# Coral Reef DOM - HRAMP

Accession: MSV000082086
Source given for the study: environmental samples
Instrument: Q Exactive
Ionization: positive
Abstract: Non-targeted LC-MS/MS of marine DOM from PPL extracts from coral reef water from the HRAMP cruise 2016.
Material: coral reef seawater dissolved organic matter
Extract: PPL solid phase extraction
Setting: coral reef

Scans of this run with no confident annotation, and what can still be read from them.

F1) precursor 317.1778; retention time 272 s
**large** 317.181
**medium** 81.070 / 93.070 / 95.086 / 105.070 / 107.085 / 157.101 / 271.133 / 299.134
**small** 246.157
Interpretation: Reads as calcium adduct ion (CaC18H29O2+).

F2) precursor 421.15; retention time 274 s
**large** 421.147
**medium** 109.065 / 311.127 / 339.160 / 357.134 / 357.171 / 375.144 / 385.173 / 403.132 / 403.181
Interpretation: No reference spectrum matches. Formula: undetermined. By mass alone: 109.065 C7H9O+.

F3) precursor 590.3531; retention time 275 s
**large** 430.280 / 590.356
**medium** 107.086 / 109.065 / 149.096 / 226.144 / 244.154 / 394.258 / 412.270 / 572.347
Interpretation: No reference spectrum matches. Formula: undetermined. By mass alone: 149.096 C10H13O+, 109.065 C7H9O+, 107.086 C8H11+.

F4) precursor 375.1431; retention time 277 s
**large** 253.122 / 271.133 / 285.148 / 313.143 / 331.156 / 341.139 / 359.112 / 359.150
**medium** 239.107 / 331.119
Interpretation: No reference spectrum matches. Formula: undetermined.

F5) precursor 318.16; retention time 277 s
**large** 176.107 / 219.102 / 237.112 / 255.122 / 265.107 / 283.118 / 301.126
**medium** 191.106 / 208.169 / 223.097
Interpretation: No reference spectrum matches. Formula: undetermined.

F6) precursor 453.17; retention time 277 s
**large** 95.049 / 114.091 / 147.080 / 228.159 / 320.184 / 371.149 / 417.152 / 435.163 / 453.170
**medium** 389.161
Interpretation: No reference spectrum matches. Formula: undetermined. By mass alone: 114.091 C6H12NO+, 95.049 C6H7O+.

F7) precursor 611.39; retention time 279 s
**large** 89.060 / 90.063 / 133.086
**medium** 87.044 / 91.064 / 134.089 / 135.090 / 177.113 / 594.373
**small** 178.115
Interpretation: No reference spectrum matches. Formula: undetermined. By mass alone: 133.086 C6H13O3+, 89.060 C4H9O2+, 87.044 C4H7O2+.

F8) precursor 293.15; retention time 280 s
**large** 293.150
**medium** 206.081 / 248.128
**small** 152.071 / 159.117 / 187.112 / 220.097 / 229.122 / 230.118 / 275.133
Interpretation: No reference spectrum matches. Formula: undetermined. By mass alone: 159.117 C12H15+, 152.071 C8H10NO2+.

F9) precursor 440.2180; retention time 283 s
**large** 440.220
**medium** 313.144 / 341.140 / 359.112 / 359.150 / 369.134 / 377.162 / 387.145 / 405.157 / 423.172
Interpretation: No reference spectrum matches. Formula: undetermined.

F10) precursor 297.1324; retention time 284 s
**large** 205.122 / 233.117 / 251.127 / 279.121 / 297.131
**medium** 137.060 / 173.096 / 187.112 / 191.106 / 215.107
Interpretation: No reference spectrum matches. Formula: undetermined.

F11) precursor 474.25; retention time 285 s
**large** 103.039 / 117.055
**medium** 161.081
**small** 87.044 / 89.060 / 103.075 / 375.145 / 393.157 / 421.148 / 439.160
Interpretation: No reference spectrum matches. Formula: undetermined. By mass alone: 161.081 C7H13O4+, 117.055 C5H9O3+, 103.075 C5H11O2+, 103.039 C4H7O3+, 89.060 C4H9O2+, 87.044 C4H7O2+.

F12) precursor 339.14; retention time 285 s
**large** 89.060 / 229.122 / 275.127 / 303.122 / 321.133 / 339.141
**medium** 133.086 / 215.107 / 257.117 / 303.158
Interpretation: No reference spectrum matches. Formula: undetermined. By mass alone: 133.086 C6H13O3+, 89.060 C4H9O2+.

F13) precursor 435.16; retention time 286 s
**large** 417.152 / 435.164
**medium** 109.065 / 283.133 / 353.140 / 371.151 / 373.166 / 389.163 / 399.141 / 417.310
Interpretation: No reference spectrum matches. Formula: undetermined. By mass alone: 109.065 C7H9O+.

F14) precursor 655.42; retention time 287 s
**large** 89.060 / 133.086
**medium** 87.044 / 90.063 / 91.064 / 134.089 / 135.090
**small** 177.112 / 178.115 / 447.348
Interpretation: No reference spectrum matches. Formula: undetermined. By mass alone: 133.086 C6H13O3+, 89.060 C4H9O2+, 87.044 C4H7O2+.

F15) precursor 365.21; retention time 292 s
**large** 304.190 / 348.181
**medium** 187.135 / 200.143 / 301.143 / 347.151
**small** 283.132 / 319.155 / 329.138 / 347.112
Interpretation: Reads as calcium adduct ion (CaC13H33N4O5+).

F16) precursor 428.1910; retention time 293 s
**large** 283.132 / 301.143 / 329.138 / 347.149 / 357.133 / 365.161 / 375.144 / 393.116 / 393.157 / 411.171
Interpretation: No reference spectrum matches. Formula: undetermined.

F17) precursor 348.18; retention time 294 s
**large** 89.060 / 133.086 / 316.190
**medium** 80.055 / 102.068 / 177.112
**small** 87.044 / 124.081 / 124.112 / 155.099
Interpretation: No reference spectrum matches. Formula: undetermined. By mass alone: 133.086 C6H13O3+, 124.112 C8H14N+, 89.060 C4H9O2+, 87.044 C4H7O2+.

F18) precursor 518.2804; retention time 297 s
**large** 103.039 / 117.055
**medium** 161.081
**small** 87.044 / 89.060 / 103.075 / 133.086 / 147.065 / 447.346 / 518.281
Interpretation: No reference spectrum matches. Formula: undetermined. By mass alone: 133.086 C6H13O3+, 117.055 C5H9O3+, 103.075 C5H11O2+, 103.039 C4H7O3+, 89.060 C4H9O2+.

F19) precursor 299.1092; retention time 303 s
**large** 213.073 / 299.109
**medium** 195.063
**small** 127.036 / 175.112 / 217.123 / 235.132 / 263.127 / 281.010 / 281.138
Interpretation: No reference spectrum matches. Formula: undetermined.

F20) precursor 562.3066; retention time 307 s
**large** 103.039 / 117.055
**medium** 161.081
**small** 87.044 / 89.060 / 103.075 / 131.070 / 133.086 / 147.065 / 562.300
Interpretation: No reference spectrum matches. Formula: undetermined. By mass alone: 133.086 C6H13O3+, 117.055 C5H9O3+, 103.075 C5H11O2+, 103.039 C4H7O3+, 89.060 C4H9O2+, 87.044 C4H7O2+.

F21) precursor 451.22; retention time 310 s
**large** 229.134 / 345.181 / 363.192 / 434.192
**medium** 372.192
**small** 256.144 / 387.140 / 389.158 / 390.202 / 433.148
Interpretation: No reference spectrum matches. Formula: undetermined.

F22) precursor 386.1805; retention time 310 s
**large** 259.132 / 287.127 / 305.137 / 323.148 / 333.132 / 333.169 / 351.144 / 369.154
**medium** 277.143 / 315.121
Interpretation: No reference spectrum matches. Formula: undetermined.

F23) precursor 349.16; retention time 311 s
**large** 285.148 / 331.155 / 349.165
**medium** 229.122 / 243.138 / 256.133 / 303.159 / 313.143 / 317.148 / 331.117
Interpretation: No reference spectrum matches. Formula: undetermined.

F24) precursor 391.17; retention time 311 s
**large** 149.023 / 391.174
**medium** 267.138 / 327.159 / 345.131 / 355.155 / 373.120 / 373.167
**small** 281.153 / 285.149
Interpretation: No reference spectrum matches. Formula: undetermined.

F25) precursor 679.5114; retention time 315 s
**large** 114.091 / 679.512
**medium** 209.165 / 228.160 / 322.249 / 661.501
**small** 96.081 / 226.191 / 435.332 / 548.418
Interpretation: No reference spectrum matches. Formula: undetermined. By mass alone: 114.091 C6H12NO+, 96.081 C6H10N+.

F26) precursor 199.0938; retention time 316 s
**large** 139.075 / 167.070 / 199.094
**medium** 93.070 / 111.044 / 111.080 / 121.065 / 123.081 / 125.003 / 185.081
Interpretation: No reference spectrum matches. Formula: undetermined.

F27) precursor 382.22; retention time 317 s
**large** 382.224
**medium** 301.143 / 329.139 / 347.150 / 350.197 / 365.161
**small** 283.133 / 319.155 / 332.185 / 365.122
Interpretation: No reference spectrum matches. Formula: undetermined.

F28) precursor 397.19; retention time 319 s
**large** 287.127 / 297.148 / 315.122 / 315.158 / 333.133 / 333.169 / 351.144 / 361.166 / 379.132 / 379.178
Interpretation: Reads as calcium adduct ion (CaC16H36NO5Cl+).

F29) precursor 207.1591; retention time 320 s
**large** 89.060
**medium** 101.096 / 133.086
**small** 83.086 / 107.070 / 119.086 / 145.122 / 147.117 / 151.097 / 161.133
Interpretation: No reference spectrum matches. Formula: undetermined. By mass alone: 151.097 C6H15O4+, 133.086 C6H13O3+, 101.096 C6H13O+, 89.060 C4H9O2+.

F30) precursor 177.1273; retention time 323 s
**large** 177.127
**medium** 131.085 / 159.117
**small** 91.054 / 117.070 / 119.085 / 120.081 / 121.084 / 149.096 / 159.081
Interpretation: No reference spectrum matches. Formula: undetermined. By mass alone: 159.117 C12H15+, 149.096 C10H13O+, 131.085 C10H11+, 120.081 C8H10N+, 119.085 C9H11+, 117.070 C9H9+, 91.054 C7H7+.

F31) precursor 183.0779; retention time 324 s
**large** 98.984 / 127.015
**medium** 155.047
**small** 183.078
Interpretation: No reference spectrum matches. Formula: undetermined.

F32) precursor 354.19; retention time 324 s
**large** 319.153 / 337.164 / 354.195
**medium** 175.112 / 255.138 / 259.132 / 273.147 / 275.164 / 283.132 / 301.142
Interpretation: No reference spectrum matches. Formula: undetermined.

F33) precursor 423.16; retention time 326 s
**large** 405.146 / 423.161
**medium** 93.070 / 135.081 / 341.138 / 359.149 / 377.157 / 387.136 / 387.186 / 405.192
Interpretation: Reads as calcium adduct ion (CaC16H33NO7S+).

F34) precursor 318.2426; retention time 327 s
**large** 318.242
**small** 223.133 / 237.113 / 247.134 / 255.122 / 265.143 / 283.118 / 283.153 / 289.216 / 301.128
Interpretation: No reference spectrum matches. Formula: undetermined.
